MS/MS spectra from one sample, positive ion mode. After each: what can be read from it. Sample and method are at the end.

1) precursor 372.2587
73.028 ... 11 C3H5O2+
89.060 ... 100 C4H9O2+
103.039 ... 12 C4H7O3+
133.086 ... 82 C6H13O3+
153.055 ... 7 C8H9O3+
177.112 ... 27 C8H17O4+ (C8H21NO4 lost)
185.081 ... 13 C9H13O4+ (C7H25NO4 lost)
327.201 ... 84 C14H31O8+ (C2H7N lost)
328.204 ... 6
372.259 ... 16 precursor
Annotation: Likely formula C16H34O8 ([M+NH4]+, ion C16H38NO8+). Likely class: Organooxygen compounds. Retention time: 140 s.
Structure candidates for C16H34O8 [M+NH4]+, most likely first: CCOCCOCCOCCOCCOCCOCCOCCO 0.30; CCC(O)COCCOCCOCCOCCOCCOCCO 0.05; other 0.65

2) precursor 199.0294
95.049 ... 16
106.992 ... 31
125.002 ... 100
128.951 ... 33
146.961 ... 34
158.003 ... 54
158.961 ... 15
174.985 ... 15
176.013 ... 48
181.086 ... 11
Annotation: No confident match or formula. Retention time: 140 s.

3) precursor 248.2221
57.070 ... 8 C4H9+ (C9H21NO3 lost)
88.076 ... 8 C4H10NO+ (C9H20O2 lost)
106.086 ... 100 C4H12NO2+ (C9H18O lost)
124.087 ... 6
224.927 ... 6
248.222 ... 15 precursor
Annotation: Likely formula C13H29NO3 ([M+H]+, ion C13H30NO3+). Likely class: Organonitrogen compounds. Retention time: 141 s.

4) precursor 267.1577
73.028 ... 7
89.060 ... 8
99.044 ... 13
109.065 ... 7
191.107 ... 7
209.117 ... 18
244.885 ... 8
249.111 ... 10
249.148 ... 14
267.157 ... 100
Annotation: Fragments with one fitting formula: 109.065 C7H9O+, 99.044 C5H7O2+, 89.060 C4H9O2+, 73.028 C3H5O2+. Retention time: 142 s.

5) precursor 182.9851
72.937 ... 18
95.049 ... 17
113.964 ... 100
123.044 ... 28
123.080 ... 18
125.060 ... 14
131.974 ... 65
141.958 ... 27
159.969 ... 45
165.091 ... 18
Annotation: Reads as iron adduct ion (FeC5H7N2O2+). Retention time: 143 s.

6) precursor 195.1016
89.060 ... 46
107.049 ... 58 C7H7O+ (C4H8O2 lost)
113.964 ... 100
125.060 ... 17 C7H9O2+ (C4H6O lost)
131.974 ... 77
135.080 ... 39 C9H11O+ (C2H4O2 lost)
153.055 ... 20 C8H9O3+ (C3H6 lost)
163.075 ... 50 C10H11O2+ (CH4O lost)
167.070 ... 43 C9H11O3+ (C2H4 lost)
195.101 ... 85 precursor
Annotation: Likely formula C11H14O3 ([M+H]+, ion C11H15O3+). Retention time: 143 s.

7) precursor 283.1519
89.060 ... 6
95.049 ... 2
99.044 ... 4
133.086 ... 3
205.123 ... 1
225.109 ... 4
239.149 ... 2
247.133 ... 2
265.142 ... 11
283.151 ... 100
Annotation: Tentative formulas, best first: C13H24NaO5+ 0.33. Precursor loses H2O to 265.142. Fragments with one fitting formula: 133.086 C6H13O3+, 99.044 C5H7O2+, 95.049 C6H7O+, 89.060 C4H9O2+. Retention time: 144 s.

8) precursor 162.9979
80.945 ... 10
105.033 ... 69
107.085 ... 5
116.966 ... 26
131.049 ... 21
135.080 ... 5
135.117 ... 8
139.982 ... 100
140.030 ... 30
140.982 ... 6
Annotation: Likely inorganic or metal-containing ion. A better scan would help confirm this. Retention time: 146 s.

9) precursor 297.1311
89.060 ... 7 C4H9O2+
103.039 ... 9 C4H7O3+ (C9H15NaO3 lost)
155.031 ... 7 C5H8NaO4+ (C8H14O2 lost)
165.089 ... 5 C8H14NaO2+ (C5H8O4 lost)
223.094 ... 7 C10H16NaO4+ (C3H6O2 lost)
239.125 ... 20 C11H20NaO4+ (C2H2O2 lost)
256.263 ... 6
257.058 ... 5
279.119 ... 10
297.131 ... 100 precursor
Annotation: Ion formula probably C13H22NaO6+. Another ion of the same compound would help confirm this. Retention time: 147 s.

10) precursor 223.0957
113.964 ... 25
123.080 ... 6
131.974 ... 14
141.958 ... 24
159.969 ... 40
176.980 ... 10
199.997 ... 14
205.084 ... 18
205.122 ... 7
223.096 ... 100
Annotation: Ion formula probably C12H15O4+. Another ion of the same compound would help confirm this. Retention time: 148 s.

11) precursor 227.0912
73.028 ... 45 C3H5O2+ (C8H10O3 lost)
100.112 ... 53
123.080 ... 13 C8H11O+ (C3H4O4 lost)
140.047 ... 39 C7H8O3+•
155.070 ... 100 C8H11O3+ (C3H4O2 lost)
167.070 ... 28 C9H11O3+ (C2H4O2 lost)
181.049 ... 96 C9H9O4+ (C2H6O lost)
209.081 ... 37 C11H13O4+ (H2O lost)
209.168 ... 14
227.091 ... 37 precursor
Annotation: Tentatively COc1cc(C(=O)CCO)cc(OC)c1O or a related isomer (C11H14O5, [M+H]+). Likely class: Organooxygen compounds. Retention time: 150 s.
Structure candidates for C11H14O5 [M+H]+, most likely first: COc1cc(C(=O)CCO)cc(OC)c1O 0.39; 3-hydroxy-1-(3-hydroxy-4,5-dimethoxyphenyl)propan-1-one, COc1cc(C(=O)CCO)cc(O)c1OC 0.04; other 0.57

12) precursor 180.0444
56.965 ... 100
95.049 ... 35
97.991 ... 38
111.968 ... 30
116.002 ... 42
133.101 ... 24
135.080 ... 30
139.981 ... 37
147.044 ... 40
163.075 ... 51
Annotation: No confident match or formula. Retention time: 152 s.

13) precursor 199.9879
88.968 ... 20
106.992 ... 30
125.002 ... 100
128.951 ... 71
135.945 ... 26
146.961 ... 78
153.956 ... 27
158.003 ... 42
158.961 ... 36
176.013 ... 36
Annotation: Reads as iron adduct ion (FeC5H8N2O3+). Retention time: 152 s.

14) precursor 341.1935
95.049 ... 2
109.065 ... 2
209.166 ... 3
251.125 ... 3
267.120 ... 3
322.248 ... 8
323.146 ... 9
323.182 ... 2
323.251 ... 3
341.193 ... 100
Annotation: Precursor loses H2O to 323.182. Fragments with one fitting formula: 109.065 C7H9O+, 95.049 C6H7O+. Retention time: 154 s.

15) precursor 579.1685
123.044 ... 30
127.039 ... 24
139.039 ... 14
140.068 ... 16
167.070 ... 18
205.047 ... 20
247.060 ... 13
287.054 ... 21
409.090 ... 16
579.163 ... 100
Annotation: Fragments with one fitting formula: 167.070 C9H11O3+, 139.039 C7H7O3+, 127.039 C6H7O3+, 123.044 C7H7O2+. Retention time: 154 s.

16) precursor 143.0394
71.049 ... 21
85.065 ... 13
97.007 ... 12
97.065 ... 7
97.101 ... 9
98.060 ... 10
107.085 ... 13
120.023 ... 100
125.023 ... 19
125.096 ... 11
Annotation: Fragments with one fitting formula: 98.060 C5H8NO+, 97.065 C6H9O+, 71.049 C4H7O+. Retention time: 155 s.

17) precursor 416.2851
89.060 ... 100 C4H9O2+
103.039 ... 11 C4H7O3+
133.086 ... 77 C6H13O3+
167.070 ... 14 C9H11O3+
177.112 ... 29 C8H17O4+
202.107 ... 5 C9H16NO4+
283.175 ... 6 C12H27O7+ (C6H15NO2 lost)
371.227 ... 63 C16H35O9+ (C2H7N lost)
372.231 ... 7
416.282 ... 17 precursor
Annotation: Likely formula C18H38O9 ([M+NH4]+, ion C18H42NO9+). Likely class: Organooxygen compounds. Retention time: 157 s.
Structure candidates for C18H38O9 [M+NH4]+, most likely first: 3,6,9,12,15,18,21,24-octaoxahexacosan-1-ol, CCOCCOCCOCCOCCOCCOCCOCCOCCO 0.41; other 0.59

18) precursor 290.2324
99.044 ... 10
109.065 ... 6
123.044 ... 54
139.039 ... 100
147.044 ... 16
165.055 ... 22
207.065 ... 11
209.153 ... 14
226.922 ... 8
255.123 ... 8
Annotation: Unassigned. Retention time: 158 s.

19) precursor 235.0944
95.049 ... 5 C6H7O+ (C5H9NaO3 lost)
109.064 ... 4 C7H9O+ (C4H7NaO3 lost)
159.080 ... 4 C11H11O+ (H5NaO3 lost)
161.059 ... 4 C10H9O2+ (CH7NaO2 lost)
175.075 ... 5 C11H11O2+ (H5NaO2 lost)
187.076 ... 6
189.091 ... 4
212.964 ... 11
217.122 ... 5
235.094 ... 100 precursor
Annotation: The ion is C11H16NaO4+. Another ion of the same compound would help confirm this. Retention time: 158 s.

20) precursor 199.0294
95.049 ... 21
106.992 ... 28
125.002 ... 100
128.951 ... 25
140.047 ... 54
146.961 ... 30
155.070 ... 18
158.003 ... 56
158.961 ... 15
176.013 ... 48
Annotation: Unassigned. Retention time: 162 s.

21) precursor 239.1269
71.049 ... 23 C4H7O+ (C9H12O3 lost)
95.049 ... 21 C6H7O+ (C7H12O3 lost)
97.065 ... 22 C6H9O+ (C7H10O3 lost)
99.044 ... 100 C5H7O2+ (C8H12O2 lost)
111.080 ... 20 C7H11O+ (C6H8O3 lost)
123.080 ... 26 C8H11O+ (C5H8O3 lost)
141.091 ... 20 C8H13O2+ (C5H6O2 lost)
163.112 ... 21 C11H15O+ (C2H4O3 lost)
205.122 ... 34
223.132 ... 60
Annotation: Ion formula probably C13H19O4+. A better scan would help confirm this. Retention time: 162 s.

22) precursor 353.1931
99.044 ... 1 C5H7O2+
123.044 ... 1 C7H7O2+
181.049 ... 2 C9H9O4+ (C8H21NaO2 lost)
237.027 ... 1
335.146 ... 1
335.182 ... 4 C17H28NaO5+ (H2O lost)
353.193 ... 100 precursor
Annotation: Ion formula probably C17H30NaO6+. Retention time: 164 s.

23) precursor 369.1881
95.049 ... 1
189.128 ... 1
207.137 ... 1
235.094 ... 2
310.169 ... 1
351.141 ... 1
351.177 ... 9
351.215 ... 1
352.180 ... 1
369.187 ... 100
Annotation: Tentative formulas, best first: C17H30NaO7+ 0.90. If right, neutral C17H30O7, [M+Na]+. Assuming C17H30NaO7+: fragment formulas: 351.177 C17H28NaO6+, 235.094 C11H16NaO4+, 207.137 C13H19O2+, 189.128 C13H17O+, 95.049 C6H7O+. Precursor loses H2O to 351.177. Retention time: 164 s.

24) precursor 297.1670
71.049 ... 1 C4H7O+
81.070 ... 1 C6H9+
95.049 ... 1 C6H7O+
99.044 ... 1 C5H7O2+ (C9H19NaO3 lost)
109.065 ... 1 C7H9O+ (C7H17NaO4 lost)
223.094 ... 1 C10H16NaO4+ (C4H10O lost)
256.263 ... 1
279.120 ... 2
279.156 ... 2 C14H24NaO4+ (H2O lost)
297.166 ... 100 precursor
Annotation: Likely formula C14H26O5 ([M+Na]+, ion C14H26NaO5+). Retention time: 164 s.

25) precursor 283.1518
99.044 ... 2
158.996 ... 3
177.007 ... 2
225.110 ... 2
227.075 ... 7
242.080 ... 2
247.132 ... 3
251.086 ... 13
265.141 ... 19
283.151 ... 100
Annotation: Precursor loses H2O to 265.141. Fragments with one fitting formula: 99.044 C5H7O2+. Retention time: 165 s.

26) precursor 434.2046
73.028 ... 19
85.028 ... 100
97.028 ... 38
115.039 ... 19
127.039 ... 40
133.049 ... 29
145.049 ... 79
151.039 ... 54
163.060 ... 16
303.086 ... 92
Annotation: Fragments with one fitting formula: 163.060 C6H11O5+, 145.049 C6H9O4+, 133.049 C5H9O4+, 127.039 C6H7O3+, 115.039 C5H7O3+, 97.028 C5H5O2+, 85.028 C4H5O2+, 73.028 C3H5O2+. Retention time: 165 s.

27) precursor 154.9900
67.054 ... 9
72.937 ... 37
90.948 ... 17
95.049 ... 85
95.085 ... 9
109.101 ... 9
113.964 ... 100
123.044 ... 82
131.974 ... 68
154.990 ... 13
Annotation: Reads as iron adduct ion (FeC4H7N2O+). A better scan would help confirm this. Retention time: 166 s.

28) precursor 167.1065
84.960 ... 100
93.070 ... 25 C7H9+ (C3H6O2 lost)
102.970 ... 28
107.085 ... 81 C8H11+ (C2H4O2 lost)
109.065 ... 52 C7H9O+ (C3H6O lost)
121.101 ... 49 C9H13+ (CH2O2 lost)
123.080 ... 23 C8H11O+ (C2H4O lost)
125.096 ... 22 C8H13O+ (C2H2O lost)
149.096 ... 78 C10H13O+ (H2O lost)
167.106 ... 96 precursor
Annotation: The ion is C10H15O2+. Retention time: 167 s.

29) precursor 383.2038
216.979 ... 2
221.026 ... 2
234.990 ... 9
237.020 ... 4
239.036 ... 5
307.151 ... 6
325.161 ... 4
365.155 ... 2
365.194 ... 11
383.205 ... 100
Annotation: Likely formula C18H32O7 ([M+Na]+, ion C18H32NaO7+). Retention time: 168 s.

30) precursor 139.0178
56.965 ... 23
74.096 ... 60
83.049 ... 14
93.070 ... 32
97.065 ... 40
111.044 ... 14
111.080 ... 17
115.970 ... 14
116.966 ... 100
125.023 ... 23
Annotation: No annotation. Retention time: 169 s.

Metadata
Source given for the study: built environment
MS platform: Q Exactive
Run details: method: C18 positive ESI Q Exactive Plus; setting: office building; material: plastic surface swab; surface location: elevator_floorButton; extract: 50% ethanol
Study: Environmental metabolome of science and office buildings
